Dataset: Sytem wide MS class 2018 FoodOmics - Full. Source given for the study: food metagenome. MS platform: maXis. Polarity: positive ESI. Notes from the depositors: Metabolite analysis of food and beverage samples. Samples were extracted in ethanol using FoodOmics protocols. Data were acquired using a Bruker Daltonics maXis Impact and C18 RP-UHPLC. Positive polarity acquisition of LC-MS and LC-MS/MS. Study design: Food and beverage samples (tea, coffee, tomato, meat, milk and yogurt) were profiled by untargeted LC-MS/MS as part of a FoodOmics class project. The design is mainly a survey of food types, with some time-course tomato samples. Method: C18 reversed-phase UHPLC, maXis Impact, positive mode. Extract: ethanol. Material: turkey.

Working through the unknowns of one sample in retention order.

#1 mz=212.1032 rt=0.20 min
strong (>30%): 96.069 109.077 [C6H9N2+] 153.066 [C7H9N2O2+]
medium (5-30%): 95.061 [C5H7N2+] 97.076 [C5H9N2+] 107.061 [C6H7N2+] 124.087 [C6H10N3+] 126.103 [C6H12N3+] 135.056 [C7H7N2O+] 166.098 [C8H12N3O+] 168.114 [C8H14N3O+] 170.093 [C7H12N3O2+] 212.104 [C9H14N3O3+ precursor]
weak (<5%): 110.079 125.071 [C6H9N2O+]
[M+H]+ of C9H13N3O3, probably N-Acetyl-3-methylhistidine, CC(=O)NC(Cc1cncn1C)C(=O)O. Class: Carboxylic acids and derivatives. Estimated probability 0.78.
Ranked candidates for C9H13N3O3 [M+H]+: 0.78 N-Acetyl-3-methylhistidine, CC(=O)NC(Cc1cncn1C)C(=O)O; 0.03 N-Acetyl-1-methyl-histidine, CC(=O)NC(Cc1cn(C)cn1)C(=O)O; 0.19 none of these

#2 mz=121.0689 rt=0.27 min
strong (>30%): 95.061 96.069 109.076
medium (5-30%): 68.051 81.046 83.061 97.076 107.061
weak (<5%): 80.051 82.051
Unassigned.

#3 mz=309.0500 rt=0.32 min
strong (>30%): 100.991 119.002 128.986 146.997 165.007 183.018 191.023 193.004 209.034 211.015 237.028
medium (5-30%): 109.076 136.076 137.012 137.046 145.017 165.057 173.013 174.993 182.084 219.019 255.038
Reads as calcium adduct ion (CaC9H17O9+). Estimated probability 0.72.

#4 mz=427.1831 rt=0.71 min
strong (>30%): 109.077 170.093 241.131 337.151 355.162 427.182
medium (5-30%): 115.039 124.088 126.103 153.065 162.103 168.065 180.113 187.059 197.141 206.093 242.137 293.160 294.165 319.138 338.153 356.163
Fragments with one fitting formula: 170.093 C7H12N3O2+, 162.103 C9H12N3+, 126.103 C6H12N3+, 115.039 C5H7O3+, 109.077 C6H9N2+.

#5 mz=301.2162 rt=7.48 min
strong (>30%): 205.123 [C13H17O2+] 219.139 [C14H19O2+] 231.138
medium (5-30%): 129.067 145.066 [C10H9O+] 148.053 [C9H8O2+•] 157.066 [C11H9O+] 162.069 163.077 [C10H11O2+] 171.082 [C12H11O+] 174.066 175.076 [C11H11O2+] 188.081 189.090 203.105 204.116 206.128 216.112 217.122 227.143 [C16H19O+] 232.140 245.156
Composition C20H29O2+; not identified further. Estimated probability 1.00.
Ranked candidates for C20H28O2 [M+H]+: 0.09 C=C(C)c1cc2c(c(OC)c1O)C1(C)CCCC(C)(C)C1C2; 0.03 COc1c(C(C)C)cc2c(c1O)C1=C(CC2)C(C)(C)CCC1 (in silico); 0.88 none of these

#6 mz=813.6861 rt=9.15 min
strong (>30%): 184.075 [C5H15NO4P+]
medium (5-30%): 146.982 207.999 605.549 626.527 627.528 [C36H72N2O4P+] 631.570 751.520 810.593
weak (<5%): 120.968 125.002 185.077 606.554 628.532 629.554 750.511 753.464 809.601 811.582
Ion C47H94N2O6P+, likely [M+H]+ of C47H93N2O6P; structure open. Class: Sphingolipids. Estimated probability 0.89.

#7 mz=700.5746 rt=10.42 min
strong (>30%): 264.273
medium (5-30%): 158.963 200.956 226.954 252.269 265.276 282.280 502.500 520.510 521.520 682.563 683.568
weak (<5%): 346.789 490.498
Composition C40H78NO8+; not identified further. This scan alone may not settle the call. Some main peaks are unassigned, so the spectrum may be mixed.

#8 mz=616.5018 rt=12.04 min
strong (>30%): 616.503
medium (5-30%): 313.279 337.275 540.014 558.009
Tentative composition C37H68NaO5+. What was isolated is the M+1 isotope of that ion.

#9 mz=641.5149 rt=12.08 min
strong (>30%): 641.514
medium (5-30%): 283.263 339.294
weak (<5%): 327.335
Tentative composition C41H69O5+.

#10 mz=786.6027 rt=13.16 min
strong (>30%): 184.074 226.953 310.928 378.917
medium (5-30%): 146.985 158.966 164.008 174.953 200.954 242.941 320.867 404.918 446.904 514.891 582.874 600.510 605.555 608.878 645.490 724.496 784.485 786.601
Composition C44H85NO8P+; not identified further. Some main peaks are unassigned, so the spectrum may be mixed.
